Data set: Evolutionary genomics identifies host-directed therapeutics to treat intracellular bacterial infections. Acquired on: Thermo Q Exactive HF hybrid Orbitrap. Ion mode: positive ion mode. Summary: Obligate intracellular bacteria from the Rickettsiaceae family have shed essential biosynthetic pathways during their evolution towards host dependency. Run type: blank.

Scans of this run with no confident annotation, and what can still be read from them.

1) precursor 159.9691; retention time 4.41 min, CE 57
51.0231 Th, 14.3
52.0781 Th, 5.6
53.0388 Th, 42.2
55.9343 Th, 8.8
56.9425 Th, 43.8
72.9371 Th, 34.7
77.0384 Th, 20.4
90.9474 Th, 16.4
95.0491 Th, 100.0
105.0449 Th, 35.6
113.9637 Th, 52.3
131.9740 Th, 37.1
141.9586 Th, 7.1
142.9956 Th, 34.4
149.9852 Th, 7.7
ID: Reads as iron adduct ion (FeC3H6NO3+).

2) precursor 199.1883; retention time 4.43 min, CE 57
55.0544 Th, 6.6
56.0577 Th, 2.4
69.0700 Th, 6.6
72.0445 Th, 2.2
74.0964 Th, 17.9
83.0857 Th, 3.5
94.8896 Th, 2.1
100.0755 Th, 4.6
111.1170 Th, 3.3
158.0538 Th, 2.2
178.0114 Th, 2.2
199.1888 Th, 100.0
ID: Tentatively Azacyclotridecan-2-one, O=C1CCCCCCCCCCCN1 (C12H23NO, [M+H]+). The selected precursor is its M+1 isotope peak.

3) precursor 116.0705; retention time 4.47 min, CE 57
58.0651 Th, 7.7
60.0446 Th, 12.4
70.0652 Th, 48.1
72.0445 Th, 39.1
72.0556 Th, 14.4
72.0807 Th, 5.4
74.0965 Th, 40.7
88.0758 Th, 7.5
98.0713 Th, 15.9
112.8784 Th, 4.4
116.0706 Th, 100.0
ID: Tentatively Proline, O=C(O)C1CCCN1 or a related isomer (C5H9NO2, [M+H]+). Class: Carboxylic acids and derivatives. The spectrum may be mixed.
Possible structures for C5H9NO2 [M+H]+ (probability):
- Proline, O=C(O)C1CCCN1 0.37
- none of these 0.63
Fragment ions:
- 58.0651 = C3H8N+ (C2H2O2 lost)
- 60.0446 = C2H6NO+ (C3H4O lost)
- 70.0652 = C4H8N+ (CH2O2 lost)
- 72.0445 = C3H6NO+ (C2H4O lost)
- 72.0807 = C4H10N+ (CO2 lost)
- 88.0758 = C4H10NO+ (CO lost)
- 116.0706 = precursor

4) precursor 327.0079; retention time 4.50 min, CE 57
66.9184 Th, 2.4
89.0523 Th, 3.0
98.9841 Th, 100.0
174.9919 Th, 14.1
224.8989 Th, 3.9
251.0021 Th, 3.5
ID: Ion formula probably C9H19Cl3O4P+. Class: Organic phosphoric acids and derivatives.
Possible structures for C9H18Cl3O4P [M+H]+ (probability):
- Tris(1-chloro-2-propyl)phosphate, CC(CCl)OP(=O)(OC(C)CCl)OC(C)CCl 0.30
- Tris(2-chloropropyl) phosphate, CC(Cl)COP(=O)(OCC(C)Cl)OCC(C)Cl 0.04
- none of these 0.66

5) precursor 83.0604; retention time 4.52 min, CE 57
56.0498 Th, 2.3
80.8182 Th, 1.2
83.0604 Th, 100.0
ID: Likely formula C4H6N2 ([M+H]+, ion C4H7N2+). This scan alone may not settle the call.
Possible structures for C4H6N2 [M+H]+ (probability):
- Fomepizole, Cc1cn[nH]c1 0.19
- 1-Methylimidazole, Cn1ccnc1 0.05
- none of these 0.76
Fragment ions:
- 56.0498 = C3H6N+ (HCN lost)
- 83.0604 = precursor

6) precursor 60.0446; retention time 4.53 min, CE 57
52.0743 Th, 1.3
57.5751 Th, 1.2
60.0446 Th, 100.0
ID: Ion formula C2H6NO+; adduct and structure open. May be an in-source fragment.

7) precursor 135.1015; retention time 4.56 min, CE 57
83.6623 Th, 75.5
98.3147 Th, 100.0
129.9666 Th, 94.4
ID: Ion formula C6H15O3+; adduct and structure open. This scan alone may not settle the call. Some main peaks are unassigned, so the spectrum may be mixed.

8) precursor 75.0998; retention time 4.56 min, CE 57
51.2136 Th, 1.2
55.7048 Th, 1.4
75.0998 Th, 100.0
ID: Ion formula C4H12N+; adduct and structure open. The selected precursor is its M+1 isotope peak.

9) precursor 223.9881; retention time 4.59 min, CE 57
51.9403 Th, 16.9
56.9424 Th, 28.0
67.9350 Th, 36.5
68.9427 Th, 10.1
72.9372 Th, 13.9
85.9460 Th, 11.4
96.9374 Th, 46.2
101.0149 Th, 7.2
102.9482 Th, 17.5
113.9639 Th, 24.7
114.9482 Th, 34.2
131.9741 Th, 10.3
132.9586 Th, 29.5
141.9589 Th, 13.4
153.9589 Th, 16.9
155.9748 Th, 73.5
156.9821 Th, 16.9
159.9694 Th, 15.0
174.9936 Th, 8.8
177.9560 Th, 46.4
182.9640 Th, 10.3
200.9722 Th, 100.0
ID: Reads as inorganic or metal-containing ion.

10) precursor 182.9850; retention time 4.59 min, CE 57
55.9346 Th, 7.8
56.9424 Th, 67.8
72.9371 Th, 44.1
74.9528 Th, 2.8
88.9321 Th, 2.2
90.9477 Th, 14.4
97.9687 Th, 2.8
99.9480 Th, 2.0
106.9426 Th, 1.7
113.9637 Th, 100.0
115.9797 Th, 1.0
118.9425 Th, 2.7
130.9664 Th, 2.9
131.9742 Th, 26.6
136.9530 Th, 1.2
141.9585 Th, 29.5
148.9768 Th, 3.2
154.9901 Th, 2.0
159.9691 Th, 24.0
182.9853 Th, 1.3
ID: Reads as inorganic or metal-containing ion.

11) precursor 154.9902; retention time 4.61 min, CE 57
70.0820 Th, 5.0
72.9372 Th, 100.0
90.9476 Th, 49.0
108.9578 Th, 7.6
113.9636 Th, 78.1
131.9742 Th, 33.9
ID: Reads as inorganic or metal-containing ion.

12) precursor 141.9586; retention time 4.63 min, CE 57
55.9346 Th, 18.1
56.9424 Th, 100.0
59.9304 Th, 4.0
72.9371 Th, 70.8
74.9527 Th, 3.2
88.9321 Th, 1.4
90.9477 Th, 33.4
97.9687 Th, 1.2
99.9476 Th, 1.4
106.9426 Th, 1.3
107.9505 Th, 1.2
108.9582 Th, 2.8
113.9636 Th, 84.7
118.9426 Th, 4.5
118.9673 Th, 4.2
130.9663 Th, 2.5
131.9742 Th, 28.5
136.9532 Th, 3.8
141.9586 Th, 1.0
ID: Reads as inorganic or metal-containing ion.

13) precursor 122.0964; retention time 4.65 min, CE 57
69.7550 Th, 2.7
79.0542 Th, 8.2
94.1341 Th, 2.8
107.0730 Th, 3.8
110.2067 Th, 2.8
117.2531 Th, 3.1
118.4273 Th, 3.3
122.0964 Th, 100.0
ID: Ion formula C8H12N+; adduct and structure open. This scan alone may not settle the call.

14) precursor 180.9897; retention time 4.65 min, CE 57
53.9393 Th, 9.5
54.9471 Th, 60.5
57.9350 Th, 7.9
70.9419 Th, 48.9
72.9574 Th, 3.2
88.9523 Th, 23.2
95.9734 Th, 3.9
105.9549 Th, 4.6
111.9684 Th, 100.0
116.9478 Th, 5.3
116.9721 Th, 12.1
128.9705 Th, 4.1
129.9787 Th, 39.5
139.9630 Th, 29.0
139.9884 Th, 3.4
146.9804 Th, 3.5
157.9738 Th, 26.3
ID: Reads as inorganic or metal-containing ion.

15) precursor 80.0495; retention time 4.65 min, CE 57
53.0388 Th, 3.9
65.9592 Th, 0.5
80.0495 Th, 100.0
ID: Ion formula C5H6N+; adduct and structure open. May be an in-source fragment.
Fragment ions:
- 53.0388 = C4H5+ (HCN lost)
- 80.0495 = precursor
